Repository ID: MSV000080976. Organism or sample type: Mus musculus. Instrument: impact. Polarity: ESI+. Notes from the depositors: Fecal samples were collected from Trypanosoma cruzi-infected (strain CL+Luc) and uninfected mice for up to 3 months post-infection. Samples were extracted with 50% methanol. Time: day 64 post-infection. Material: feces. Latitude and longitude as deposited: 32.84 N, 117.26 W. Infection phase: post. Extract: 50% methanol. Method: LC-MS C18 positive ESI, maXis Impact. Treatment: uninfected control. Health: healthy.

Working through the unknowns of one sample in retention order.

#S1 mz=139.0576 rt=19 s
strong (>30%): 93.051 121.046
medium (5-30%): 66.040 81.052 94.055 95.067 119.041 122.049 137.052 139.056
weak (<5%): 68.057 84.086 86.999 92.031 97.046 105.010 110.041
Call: Precursor loses CO2 to 95.067, CH2O2 to 93.051. Formula: undetermined. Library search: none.

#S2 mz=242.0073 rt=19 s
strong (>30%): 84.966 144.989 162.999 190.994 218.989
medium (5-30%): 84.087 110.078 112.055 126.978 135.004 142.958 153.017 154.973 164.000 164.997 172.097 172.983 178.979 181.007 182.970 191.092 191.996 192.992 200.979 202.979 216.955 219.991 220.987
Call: Reads as inorganic or metal-containing ion.

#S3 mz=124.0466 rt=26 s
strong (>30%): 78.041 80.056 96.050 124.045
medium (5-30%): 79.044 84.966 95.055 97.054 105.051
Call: Precursor loses CO2 to 80.056, CH2O2 to 78.041. Formula: undetermined. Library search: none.

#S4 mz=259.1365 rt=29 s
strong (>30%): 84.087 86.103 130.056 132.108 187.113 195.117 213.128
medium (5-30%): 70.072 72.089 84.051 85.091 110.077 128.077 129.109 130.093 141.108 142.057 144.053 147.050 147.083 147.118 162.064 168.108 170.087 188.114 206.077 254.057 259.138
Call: Precursor loses C5H7NO3 to 130.093. Formula: undetermined. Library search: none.

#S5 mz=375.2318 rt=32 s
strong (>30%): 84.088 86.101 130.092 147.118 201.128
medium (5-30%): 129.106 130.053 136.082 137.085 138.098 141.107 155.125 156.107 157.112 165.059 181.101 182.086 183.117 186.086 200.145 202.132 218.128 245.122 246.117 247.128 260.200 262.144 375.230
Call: Tentative composition C21H31N2O4+.

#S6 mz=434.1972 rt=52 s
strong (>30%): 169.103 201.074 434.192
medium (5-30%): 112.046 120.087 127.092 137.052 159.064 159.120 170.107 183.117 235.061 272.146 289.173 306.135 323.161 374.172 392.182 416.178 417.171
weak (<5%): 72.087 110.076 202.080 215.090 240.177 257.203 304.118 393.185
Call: Precursor loses NH3 to 417.171, C6H10O5 to 272.146. Small ions: 169.103 C13H13+. Formula: undetermined. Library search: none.

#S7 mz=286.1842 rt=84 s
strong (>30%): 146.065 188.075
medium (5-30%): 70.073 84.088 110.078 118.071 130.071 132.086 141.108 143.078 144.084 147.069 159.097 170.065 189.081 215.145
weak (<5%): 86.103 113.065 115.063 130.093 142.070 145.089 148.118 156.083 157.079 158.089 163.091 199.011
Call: Tentative formulas, best first: C15H28NO2S+, score 0.60. Top candidate: [M+H]+ of C15H27NO2S. If C15H28NO2S+: main product ions: 188.075 C8H14NO2S+, 170.065 C8H12NOS+, 148.118 C7H18NS+, 146.065 C6H12NOS+, 144.084 C7H14NS+, 142.070 C7H12NS+, 132.086 C6H14NS+, 130.071 C6H12NS+, 118.071 C5H12NS+. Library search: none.

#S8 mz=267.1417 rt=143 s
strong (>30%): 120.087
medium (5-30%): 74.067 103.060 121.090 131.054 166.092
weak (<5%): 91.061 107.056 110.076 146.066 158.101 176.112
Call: Tentative composition C18H19O2+. This spectrum alone may not be enough to confirm it. Much of the strong signal is not assigned to this ion.

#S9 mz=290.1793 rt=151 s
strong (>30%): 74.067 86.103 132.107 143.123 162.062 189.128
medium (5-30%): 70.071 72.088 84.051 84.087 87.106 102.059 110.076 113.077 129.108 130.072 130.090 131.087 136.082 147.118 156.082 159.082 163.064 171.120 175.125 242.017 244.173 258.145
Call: Small ions: 131.087 C10H11+. Formula: undetermined. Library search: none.

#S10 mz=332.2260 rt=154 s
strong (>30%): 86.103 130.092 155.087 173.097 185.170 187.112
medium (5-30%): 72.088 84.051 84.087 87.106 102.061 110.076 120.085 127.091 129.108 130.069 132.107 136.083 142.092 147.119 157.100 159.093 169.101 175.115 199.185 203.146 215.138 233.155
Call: Small ions: 155.087 C12H11+, 147.119 C11H15+. Formula: undetermined. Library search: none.

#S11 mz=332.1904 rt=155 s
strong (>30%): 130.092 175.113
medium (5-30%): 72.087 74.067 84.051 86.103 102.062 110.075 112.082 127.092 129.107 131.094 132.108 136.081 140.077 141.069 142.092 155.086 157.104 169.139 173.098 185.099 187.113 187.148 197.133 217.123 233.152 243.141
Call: Tentative composition C19H26NO4+. This scan alone may not settle the call. Much of the strong signal is not assigned to this ion.

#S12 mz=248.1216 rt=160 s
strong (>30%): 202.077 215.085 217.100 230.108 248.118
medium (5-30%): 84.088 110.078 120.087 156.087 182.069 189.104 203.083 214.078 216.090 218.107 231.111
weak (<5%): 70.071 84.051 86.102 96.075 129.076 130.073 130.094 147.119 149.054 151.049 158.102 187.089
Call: Reads as metal adduct ion.

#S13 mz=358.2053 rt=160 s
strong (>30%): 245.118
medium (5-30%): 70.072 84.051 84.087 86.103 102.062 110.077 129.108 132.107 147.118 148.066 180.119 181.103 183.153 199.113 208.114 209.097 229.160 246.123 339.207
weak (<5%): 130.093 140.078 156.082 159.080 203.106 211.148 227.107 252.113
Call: Tentative composition C21H28NO4+. This scan alone may not settle the call.
Fragment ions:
- 245.118 C15H17O3+
- 229.160 C16H21O+
- 227.107 C15H15O2+
- 211.148 C16H19+
- 209.097 C15H13O+
- 208.114 C15H14N+
- 199.113 C14H15O+
- 181.103 C14H13+
- 156.082 C11H10N+
- 147.118 C11H15+

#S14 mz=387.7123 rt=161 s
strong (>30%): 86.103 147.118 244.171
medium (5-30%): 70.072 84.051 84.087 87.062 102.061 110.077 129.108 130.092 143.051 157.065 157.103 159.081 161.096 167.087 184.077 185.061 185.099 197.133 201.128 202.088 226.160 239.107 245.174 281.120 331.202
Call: Small ions: 157.103 C12H13+, 147.118 C11H15+. Formula: undetermined. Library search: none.

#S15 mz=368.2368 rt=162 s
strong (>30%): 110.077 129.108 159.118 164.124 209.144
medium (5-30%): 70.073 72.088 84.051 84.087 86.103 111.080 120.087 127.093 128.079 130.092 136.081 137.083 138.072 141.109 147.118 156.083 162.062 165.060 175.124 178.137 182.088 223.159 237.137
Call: Small ions: 159.118 C12H15+, 147.118 C11H15+. Formula: undetermined. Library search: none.

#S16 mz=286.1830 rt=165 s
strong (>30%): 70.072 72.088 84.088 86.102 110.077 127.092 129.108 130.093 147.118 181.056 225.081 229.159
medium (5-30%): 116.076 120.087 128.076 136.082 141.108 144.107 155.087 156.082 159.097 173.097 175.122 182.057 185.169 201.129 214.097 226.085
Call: Small ions: 155.087 C12H11+, 147.118 C11H15+. Formula: undetermined. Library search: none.

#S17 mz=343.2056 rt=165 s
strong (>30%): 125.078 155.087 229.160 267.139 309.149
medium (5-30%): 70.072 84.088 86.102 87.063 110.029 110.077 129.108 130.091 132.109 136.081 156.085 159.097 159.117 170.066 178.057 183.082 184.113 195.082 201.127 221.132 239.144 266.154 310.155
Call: Reads as calcium adduct ion (CaC16H33NO4+).

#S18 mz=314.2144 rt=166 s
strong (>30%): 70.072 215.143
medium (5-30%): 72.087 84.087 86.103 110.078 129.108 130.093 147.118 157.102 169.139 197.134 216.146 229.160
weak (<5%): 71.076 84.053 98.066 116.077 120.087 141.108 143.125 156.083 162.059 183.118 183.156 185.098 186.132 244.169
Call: Small ions: 157.102 C12H13+, 147.118 C11H15+. Formula: undetermined. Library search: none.

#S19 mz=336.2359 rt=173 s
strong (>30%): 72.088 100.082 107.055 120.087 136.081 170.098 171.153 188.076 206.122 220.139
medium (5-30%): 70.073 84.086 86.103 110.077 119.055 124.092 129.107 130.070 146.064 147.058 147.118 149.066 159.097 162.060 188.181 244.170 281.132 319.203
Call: Small ions: 170.098 C12H12N+, 147.118 C11H15+. Formula: undetermined. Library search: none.
